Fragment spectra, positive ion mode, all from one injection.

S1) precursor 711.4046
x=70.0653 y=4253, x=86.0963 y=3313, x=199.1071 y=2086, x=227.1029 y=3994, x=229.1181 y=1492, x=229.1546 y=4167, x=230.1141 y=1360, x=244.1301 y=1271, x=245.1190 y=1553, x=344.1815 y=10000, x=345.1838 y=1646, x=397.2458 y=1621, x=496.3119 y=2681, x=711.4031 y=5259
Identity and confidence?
Low-mass fragments fit 86.0963 C5H12N+, 70.0653 C4H8N+. Possible markers: 86.0963 (leucine or isoleucine immonium), 70.0653 (proline immonium). Eluted at 7.2 min.

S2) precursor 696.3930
x=70.0652 y=6494 = C4H8N+, x=72.0808 y=1173 = C4H10N+, x=86.0966 y=3647 = C5H12N+, x=120.0809 y=1864, x=169.1330 y=1155 = C9H17N2O+, x=171.1495 y=1087 = C9H19N2O+, x=183.1486 y=1108, x=200.1400 y=2393 = C9H18N3O2+, x=215.1392 y=8335 = C10H19N2O3+, x=217.1353 y=1234, x=228.1346 y=1294 = C10H18N3O3+, x=229.1547 y=1194, x=245.1144 y=10000 = C11H13N6O+, x=342.1799 y=1267
What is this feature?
Likely formula C32H53N7O10 ([M+H]+, ion C32H54N7O10+). This scan alone may not settle the call. Estimated probability 0.74. Eluted at 7.2 min.

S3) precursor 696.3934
x=70.0650 y=6294 = C4H8N+, x=72.0806 y=1392 = C4H10N+, x=86.0964 y=4116 = C5H12N+, x=120.0811 y=2223, x=183.1486 y=1237, x=200.1396 y=2886 = C9H18N3O2+, x=215.1389 y=7969 = C10H19N2O3+, x=217.1332 y=1331 = C13H17N2O+, x=228.1350 y=1334 = C10H18N3O3+, x=229.1543 y=1324, x=245.1135 y=10000 = C10H17N2O5+, x=246.1155 y=1517, x=342.1814 y=1367 = C19H24N3O3+, x=583.3230 y=1445
What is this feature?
Likely formula C32H53N7O10 ([M+H]+, ion C32H54N7O10+). Estimated probability 0.77. Eluted at 7.3 min.

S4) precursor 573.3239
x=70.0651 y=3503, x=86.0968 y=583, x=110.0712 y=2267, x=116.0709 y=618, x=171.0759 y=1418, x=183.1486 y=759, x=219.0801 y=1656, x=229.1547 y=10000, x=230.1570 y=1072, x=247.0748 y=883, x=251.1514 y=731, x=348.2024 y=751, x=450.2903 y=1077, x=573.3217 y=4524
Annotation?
Low-mass fragments fit 171.0759 C7H11N2O3+, 116.0709 C5H10NO2+, 110.0712 C5H8N3+, 86.0968 C5H12N+, 70.0651 C4H8N+. Possible markers: 110.0712 (histidine immonium), 70.0651 (proline immonium). Eluted at 7.3 min.

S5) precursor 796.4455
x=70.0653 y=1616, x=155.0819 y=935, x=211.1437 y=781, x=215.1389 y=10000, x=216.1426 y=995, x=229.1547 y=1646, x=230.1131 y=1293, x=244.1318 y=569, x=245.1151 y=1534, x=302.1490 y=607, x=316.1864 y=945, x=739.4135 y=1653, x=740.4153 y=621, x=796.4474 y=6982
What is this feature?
Low-mass fragments fit 155.0819 C7H11N2O2+, 70.0653 C4H8N+. Possible markers: 70.0653 (proline immonium). Eluted at 7.3 min.

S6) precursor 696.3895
x=70.0652 y=2539 = C4H8N+, x=72.0805 y=933 = C4H10N+, x=86.0968 y=1368 = C5H12N+, x=200.1393 y=3003 = C9H18N3O2+, x=215.1387 y=2722 = C10H19N2O3+, x=228.1346 y=1686 = C10H18N3O3+, x=229.1529 y=889, x=245.1135 y=10000 = C10H17N2O5+, x=246.1161 y=1227, x=342.1813 y=812 = C19H24N3O3+, x=583.3226 y=1426, x=630.3696 y=1549 = C29H52N5O10+, x=630.8722 y=840, x=696.3907 y=3545 = precursor
What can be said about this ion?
Likely formula C32H53N7O10 ([M+H]+, ion C32H54N7O10+). This scan alone may not settle the call. Estimated probability 0.73. Eluted at 7.3 min.

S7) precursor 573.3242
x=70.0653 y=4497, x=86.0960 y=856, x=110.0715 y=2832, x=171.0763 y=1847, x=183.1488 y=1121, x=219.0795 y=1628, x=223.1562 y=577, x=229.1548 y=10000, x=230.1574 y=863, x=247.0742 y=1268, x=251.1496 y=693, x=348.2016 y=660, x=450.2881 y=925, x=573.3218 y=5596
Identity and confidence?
Low-mass fragments fit 171.0763 C7H11N2O3+, 110.0715 C5H8N3+, 86.0960 C5H12N+, 70.0653 C4H8N+. Possible markers: 110.0715 (histidine immonium), 70.0653 (proline immonium). Formula candidates: C25H45N6O9+ (85% of fragment height). Eluted at 7.3 min.

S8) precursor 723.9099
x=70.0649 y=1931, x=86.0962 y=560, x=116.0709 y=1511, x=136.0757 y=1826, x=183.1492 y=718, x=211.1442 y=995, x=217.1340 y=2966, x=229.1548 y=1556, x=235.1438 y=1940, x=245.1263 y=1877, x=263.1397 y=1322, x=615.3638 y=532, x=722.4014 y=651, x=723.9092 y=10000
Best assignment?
Low-mass fragments fit 136.0757 C8H10NO+, 116.0709 C5H10NO2+, 86.0962 C5H12N+, 70.0649 C4H8N+. Possible markers: 136.0757 (tyrosine immonium), 86.0962 (leucine or isoleucine immonium), 70.0649 (proline immonium). Eluted at 7.3 min.

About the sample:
MS platform: impact II
Medium: LB
Run type: medium control
Material: LB culture medium
Tags: microbeMAAST, Burkholderia, Virbrio
